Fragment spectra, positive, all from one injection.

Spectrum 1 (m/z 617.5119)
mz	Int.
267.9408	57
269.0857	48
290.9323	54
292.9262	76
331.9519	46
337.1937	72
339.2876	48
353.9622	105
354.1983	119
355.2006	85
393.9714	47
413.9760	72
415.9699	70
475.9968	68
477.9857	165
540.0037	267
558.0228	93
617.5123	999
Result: Ion formula C37H70NaO5+; adduct and structure open. This scan alone may not settle the call. RT 8.5 min.

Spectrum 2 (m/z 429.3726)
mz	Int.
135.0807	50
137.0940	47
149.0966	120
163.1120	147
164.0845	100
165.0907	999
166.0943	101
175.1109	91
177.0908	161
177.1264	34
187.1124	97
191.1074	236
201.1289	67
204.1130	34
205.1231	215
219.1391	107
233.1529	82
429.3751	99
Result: Ion C29H49O2+, likely [M+H]+ of C29H48O2; structure open. Class: Prenol lipids. Confidence 0.73. RT 10.5 min.
Structure candidates for C29H48O2 [M+H]+, most likely first: C=C(C)CCCC(C)CCCC(C)CCCC1(C)CCc2c(C)c(O)c(C)c(C)c2O1: 30%; C=C(C)C(CCC(C)CCCC(C)C)CCC1(C)CCc2c(C)c(O)c(C)c(C)c2O1: 3%; none of these: 67%
Peak formulas, by exact mass: m/z 429.3751 precursor; m/z 233.1529 C15H21O2+; m/z 205.1231 C13H17O2+; m/z 191.1074 C12H15O2+; m/z 187.1124 C13H15O+; m/z 177.0908 C11H13O2+; m/z 175.1109 C12H15O+; m/z 165.0907 C10H13O2+; m/z 163.1120 C11H15O+; m/z 149.0966 C10H13O+; m/z 135.0807 C9H11O+

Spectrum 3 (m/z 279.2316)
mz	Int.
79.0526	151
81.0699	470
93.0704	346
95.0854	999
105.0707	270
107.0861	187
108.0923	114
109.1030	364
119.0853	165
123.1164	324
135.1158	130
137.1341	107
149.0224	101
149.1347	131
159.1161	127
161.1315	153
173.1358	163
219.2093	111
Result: Probably FA 18:3, C18H30O2, as [M+H]+. Confidence 0.79. RT 7.7 min.
Peak formulas, by exact mass: m/z 161.1315 C12H17+; m/z 123.1164 C9H15+; m/z 119.0853 C9H11+; m/z 107.0861 C8H11+; m/z 105.0707 C8H9+; m/z 95.0854 C7H11+; m/z 93.0704 C7H9+; m/z 81.0699 C6H9+

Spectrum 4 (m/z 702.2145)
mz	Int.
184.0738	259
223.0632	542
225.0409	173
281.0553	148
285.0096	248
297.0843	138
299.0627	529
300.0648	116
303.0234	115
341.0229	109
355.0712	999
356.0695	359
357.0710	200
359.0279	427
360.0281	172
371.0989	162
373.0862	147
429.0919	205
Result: Reads as siloxane background ion. Confidence 0.95. RT 9.5 min.

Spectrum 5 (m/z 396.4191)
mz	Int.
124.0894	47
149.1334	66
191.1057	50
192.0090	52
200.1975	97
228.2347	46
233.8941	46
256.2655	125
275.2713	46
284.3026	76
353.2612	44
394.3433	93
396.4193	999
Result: Ion formula C26H54NO+; adduct and structure open. This scan alone may not settle the call. RT 10.3 min.

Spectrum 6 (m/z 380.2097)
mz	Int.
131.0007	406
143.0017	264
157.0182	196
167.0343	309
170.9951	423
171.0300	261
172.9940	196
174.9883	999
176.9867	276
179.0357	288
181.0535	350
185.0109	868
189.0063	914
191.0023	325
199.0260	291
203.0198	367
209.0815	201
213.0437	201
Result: Reads as metal adduct ion. Confidence 0.60. RT 8.5 min.

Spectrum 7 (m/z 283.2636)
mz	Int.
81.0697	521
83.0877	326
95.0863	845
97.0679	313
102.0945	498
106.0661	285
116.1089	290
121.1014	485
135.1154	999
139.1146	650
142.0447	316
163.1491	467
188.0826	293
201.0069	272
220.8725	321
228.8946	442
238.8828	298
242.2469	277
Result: Ion formula C18H35O2+; adduct and structure open. Some main peaks are unassigned, so the spectrum may be mixed. RT 8.5 min.

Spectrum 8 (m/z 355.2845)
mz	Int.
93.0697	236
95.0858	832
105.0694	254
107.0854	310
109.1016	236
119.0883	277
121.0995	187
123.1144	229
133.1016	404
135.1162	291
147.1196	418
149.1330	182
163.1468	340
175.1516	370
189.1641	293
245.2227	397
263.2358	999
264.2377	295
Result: Ion C21H39O4+, likely [M+H]+ of C21H38O4; structure open. Confidence 0.90. RT 7.7 min.
Peak formulas, by exact mass: m/z 263.2358 C18H31O+ loss of C3H8O3; m/z 189.1641 C14H21+; m/z 149.1330 C11H17+; m/z 135.1162 C10H15+; m/z 133.1016 C10H13+; m/z 109.1016 C8H13+; m/z 107.0854 C8H11+; m/z 105.0694 C8H9+; m/z 95.0858 C7H11+; m/z 93.0697 C7H9+

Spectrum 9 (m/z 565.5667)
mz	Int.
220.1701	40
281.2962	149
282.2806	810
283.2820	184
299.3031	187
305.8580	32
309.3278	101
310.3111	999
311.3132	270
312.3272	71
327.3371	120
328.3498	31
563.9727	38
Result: Likely N-[2-(hexadecanoylamino)ethyl]octadecanamide, CCCCCCCCCCCCCCCCCC(=O)NCCNC(=O)CCCCCCCCCCCCCCC or a close isomer (C36H72N2O2, [M+H]+). Class: Fatty Acyls. Confidence 0.73. RT 9.5 min.
Structure candidates for C36H72N2O2 [M+H]+, most likely first: N-[2-(hexadecanoylamino)ethyl]octadecanamide, CCCCCCCCCCCCCCCCCC(=O)NCCNC(=O)CCCCCCCCCCCCCCC: 73%; none of these: 27%
Peak formulas, by exact mass: m/z 327.3371 C20H43N2O+; m/z 312.3272 C20H42NO+; m/z 310.3111 C20H40NO+; m/z 309.3278 C20H41N2+; m/z 282.2806 C18H36NO+; m/z 281.2962 C18H37N2+

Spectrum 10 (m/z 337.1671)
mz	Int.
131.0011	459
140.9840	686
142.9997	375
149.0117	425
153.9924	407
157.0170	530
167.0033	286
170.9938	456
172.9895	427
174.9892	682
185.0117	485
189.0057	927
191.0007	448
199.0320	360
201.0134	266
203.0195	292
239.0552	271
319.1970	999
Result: Reads as metal adduct ion. This scan alone may not settle the call. Confidence 0.70. RT 8.1 min.

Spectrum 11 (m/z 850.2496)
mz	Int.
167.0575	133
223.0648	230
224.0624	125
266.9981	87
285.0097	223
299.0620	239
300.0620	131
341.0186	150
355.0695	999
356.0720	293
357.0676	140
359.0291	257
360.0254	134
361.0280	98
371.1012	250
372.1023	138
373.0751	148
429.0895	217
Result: Reads as siloxane background ion. Confidence 0.95. RT 10.4 min.

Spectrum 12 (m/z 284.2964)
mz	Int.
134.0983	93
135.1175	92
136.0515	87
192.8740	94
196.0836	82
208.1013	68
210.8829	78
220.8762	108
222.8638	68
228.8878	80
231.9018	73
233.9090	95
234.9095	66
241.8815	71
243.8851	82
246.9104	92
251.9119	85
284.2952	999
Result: Best ion formula, uncertain: C18H38NO+. This scan alone may not settle the call. RT 8.5 min.

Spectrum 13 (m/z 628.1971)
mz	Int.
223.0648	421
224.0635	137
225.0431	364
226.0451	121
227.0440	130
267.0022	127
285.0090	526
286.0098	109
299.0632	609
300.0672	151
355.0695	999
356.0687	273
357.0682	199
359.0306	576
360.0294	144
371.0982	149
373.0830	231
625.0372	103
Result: Reads as siloxane background ion. Confidence 0.95. RT 9.1 min.

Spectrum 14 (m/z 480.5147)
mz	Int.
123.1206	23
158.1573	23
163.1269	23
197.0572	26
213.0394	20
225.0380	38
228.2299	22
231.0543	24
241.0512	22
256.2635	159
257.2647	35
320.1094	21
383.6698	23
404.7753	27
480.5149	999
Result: Ion C32H66NO+, likely [M+H]+ of C32H65NO; structure open. RT 9.7 min.

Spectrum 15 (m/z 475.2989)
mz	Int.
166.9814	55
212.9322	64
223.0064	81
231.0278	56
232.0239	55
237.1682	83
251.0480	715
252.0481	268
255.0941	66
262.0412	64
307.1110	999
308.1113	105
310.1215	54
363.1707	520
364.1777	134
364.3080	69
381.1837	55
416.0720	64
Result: Ion formula C28H44O4P+; adduct and structure open. This scan alone may not settle the call. RT 8.3 min.

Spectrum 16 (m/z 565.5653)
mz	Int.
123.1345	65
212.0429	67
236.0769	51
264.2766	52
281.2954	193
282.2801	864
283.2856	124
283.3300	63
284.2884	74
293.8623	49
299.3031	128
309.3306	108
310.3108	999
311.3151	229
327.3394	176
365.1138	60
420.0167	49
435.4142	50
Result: Likely N-[2-(hexadecanoylamino)ethyl]octadecanamide, CCCCCCCCCCCCCCCCCC(=O)NCCNC(=O)CCCCCCCCCCCCCCC or a close isomer (C36H72N2O2, [M+H]+). Class: Fatty Acyls. This scan alone may not settle the call. Confidence 0.74. RT 9.1 min.
Structure candidates for C36H72N2O2 [M+H]+, most likely first: N-[2-(hexadecanoylamino)ethyl]octadecanamide, CCCCCCCCCCCCCCCCCC(=O)NCCNC(=O)CCCCCCCCCCCCCCC: 74%; none of these: 26%
Peak formulas, by exact mass: m/z 310.3108 C20H40NO+; m/z 282.2801 C18H36NO+; m/z 281.2954 C18H37N2+

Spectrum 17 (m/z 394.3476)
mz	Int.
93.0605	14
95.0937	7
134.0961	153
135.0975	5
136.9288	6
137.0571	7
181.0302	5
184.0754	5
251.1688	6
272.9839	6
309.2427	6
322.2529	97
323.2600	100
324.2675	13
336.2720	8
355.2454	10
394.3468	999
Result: Tentatively DODPA, CC(C)(C)CC(C)(C)c1ccc(Nc2ccc(C(C)(C)CC(C)(C)C)cc2)cc1 (C28H43N, [M+H]+). Class: Benzene and substituted derivatives. Confidence 0.69. RT 9.9 min.
Structure candidates for C28H43N [M+H]+, most likely first: DODPA, CC(C)(C)CC(C)(C)c1ccc(Nc2ccc(C(C)(C)CC(C)(C)C)cc2)cc1: 69%; CCCCCC(C)(C)c1ccc(Nc2ccc(C(C)(C)CCCCC)cc2)cc1: 12%; CCC(C)(C)C(C)(C)c1ccc(Nc2ccc(C(C)(C)C(C)(C)CC)cc2)cc1: 4%; none of these: 15%
Peak formulas, by exact mass: m/z 394.3468 precursor; m/z 324.2675 C23H34N+ loss of C5H10; m/z 323.2600 C23H33N+•; m/z 322.2529 C23H32N+ loss of C5H12; m/z 134.0961 C9H12N+

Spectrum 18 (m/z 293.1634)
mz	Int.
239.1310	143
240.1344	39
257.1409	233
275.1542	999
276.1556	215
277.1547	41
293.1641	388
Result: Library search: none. Ranked ion formulas (unconfirmed): C19H21N2O+ (28% of fragment height). Top candidate: [M+H]+ of C19H20N2O. RT 7.0 min.

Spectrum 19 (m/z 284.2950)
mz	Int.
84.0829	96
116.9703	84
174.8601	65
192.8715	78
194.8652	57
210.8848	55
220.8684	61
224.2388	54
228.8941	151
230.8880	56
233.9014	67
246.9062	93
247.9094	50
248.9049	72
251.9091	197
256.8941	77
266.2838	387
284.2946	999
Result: Ion formula C18H38NO+; adduct and structure open. RT 9.4 min.

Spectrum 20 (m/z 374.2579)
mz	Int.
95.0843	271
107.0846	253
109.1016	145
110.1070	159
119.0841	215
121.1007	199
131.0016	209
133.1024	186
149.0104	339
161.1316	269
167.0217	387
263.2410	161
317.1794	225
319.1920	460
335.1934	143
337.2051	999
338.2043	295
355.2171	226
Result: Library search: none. No formula scored well. Low-mass fragments fit 121.1007 C9H13+, 109.1016 C8H13+. RT 7.7 min.

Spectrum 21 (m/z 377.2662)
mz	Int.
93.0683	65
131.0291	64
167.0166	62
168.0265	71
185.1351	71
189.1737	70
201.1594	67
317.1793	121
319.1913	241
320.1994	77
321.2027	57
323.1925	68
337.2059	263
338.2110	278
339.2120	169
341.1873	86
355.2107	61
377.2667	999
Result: Best ion formula, uncertain: C21H38NaO4+. This ion alone may not settle the call. Some main peaks are unassigned, so the spectrum may be mixed. RT 7.7 min.

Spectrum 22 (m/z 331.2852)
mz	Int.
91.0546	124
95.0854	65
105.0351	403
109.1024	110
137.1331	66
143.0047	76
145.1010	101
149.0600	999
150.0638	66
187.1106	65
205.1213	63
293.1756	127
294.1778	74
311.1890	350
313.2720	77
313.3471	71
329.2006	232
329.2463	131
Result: Ion formula C19H39O4+; adduct and structure open. This scan alone may not settle the call. RT 7.9 min.

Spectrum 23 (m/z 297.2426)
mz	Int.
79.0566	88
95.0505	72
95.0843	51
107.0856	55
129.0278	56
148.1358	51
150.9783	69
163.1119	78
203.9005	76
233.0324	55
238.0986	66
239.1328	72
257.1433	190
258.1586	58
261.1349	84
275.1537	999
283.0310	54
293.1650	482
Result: Best ion formula, uncertain: C18H33O3+. This scan alone may not settle the call. Some main peaks are unassigned, so the spectrum may be mixed. RT 7.0 min.

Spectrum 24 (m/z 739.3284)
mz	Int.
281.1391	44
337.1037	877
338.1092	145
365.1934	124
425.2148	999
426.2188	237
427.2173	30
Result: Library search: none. Ranked ion formulas (unconfirmed): C35H51N2O15+ (90% of fragment height). RT 7.5 min.

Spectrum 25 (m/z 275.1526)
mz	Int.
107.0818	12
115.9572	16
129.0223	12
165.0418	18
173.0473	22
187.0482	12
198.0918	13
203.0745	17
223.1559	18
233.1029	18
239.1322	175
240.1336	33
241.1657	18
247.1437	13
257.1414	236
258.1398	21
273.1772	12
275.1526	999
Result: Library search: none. No formula scored well. Losses from the precursor: H2O to 257.1414, 2 H2O to 239.1322. RT 7.0 min.

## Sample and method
Organism: Homo sapiens
Mass spectrometer: maXis
Run details: clinical group: healthy; extract: methanol-water (4:1); material: breast milk; method: positive ESI, C18 RP-UPLC, maXis Impact, 5 uL injection
